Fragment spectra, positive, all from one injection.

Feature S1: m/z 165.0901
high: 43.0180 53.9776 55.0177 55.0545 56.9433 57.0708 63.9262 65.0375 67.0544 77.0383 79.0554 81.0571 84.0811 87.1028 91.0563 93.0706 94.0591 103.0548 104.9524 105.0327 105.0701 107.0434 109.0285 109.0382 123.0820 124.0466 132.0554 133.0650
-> Mass differences fit C4H8 to 109.0285, C2H4O2 to 105.0701. Small ions: 109.0285 C6H5O2+, 105.0701 C8H9+, 67.0544 C5H7+, 55.0545 C4H7+, 55.0177 C3H3O+. No confident formula. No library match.

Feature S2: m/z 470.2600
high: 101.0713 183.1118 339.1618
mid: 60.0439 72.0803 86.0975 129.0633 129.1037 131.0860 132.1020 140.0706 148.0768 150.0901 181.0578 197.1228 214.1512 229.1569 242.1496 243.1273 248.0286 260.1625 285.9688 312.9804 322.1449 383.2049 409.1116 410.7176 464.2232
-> Small ions: 140.0706 C7H10NO2+, 132.1020 C6H14NO2+, 101.0713 C4H9N2O+, 72.0803 C4H10N+, 60.0439 C2H6NO+. No confident formula. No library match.

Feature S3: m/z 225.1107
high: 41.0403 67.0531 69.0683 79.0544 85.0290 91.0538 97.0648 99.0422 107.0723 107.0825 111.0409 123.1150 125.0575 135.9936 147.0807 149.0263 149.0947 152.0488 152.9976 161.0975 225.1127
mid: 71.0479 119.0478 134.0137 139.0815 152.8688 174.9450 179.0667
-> Small ions: 97.0648 C6H9O+, 91.0538 C7H7+, 79.0544 C6H7+. Possible markers: 91.0538 (benzyl or tropylium). No confident formula. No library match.

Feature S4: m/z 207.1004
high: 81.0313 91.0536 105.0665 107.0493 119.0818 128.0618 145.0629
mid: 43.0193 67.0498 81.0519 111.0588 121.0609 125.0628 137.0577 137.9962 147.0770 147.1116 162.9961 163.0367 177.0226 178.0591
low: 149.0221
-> Small ions: 107.0493 C7H7O+. No confident formula. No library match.

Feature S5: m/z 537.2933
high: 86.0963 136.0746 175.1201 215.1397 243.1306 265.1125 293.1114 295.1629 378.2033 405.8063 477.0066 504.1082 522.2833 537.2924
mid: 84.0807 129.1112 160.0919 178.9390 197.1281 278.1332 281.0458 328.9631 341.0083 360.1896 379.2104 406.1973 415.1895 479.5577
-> Small ions: 86.0963 C5H12N+, 84.0807 C5H10N+. Possible markers: 86.0963 (leucine or isoleucine immonium), 84.0807 (lysine or pipecolate immonium). No confident formula. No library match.

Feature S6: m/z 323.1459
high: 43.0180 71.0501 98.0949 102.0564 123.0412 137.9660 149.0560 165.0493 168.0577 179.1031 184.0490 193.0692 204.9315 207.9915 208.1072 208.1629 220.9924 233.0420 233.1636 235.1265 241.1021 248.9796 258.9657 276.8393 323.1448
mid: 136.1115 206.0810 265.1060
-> Small ions: 136.1115 C9H14N+, 43.0180 C2H3O+. No confident formula. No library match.

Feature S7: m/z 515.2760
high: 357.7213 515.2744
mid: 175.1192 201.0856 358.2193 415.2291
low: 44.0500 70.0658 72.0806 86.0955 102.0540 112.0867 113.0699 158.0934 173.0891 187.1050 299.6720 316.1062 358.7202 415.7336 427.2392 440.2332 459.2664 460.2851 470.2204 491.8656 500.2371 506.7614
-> Small ions: 112.0867 C5H10N3+, 72.0806 C4H10N+. No confident formula. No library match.

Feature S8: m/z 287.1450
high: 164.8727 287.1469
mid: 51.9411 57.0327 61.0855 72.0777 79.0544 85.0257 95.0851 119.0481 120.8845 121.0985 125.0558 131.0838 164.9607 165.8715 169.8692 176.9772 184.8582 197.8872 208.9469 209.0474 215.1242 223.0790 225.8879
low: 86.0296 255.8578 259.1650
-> Small ions: 95.0851 C7H11+, 79.0544 C6H7+. No confident formula. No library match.

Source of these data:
Sample origin: Homo sapiens
Instrument: 6545 Q-TOF LC/MS
Study: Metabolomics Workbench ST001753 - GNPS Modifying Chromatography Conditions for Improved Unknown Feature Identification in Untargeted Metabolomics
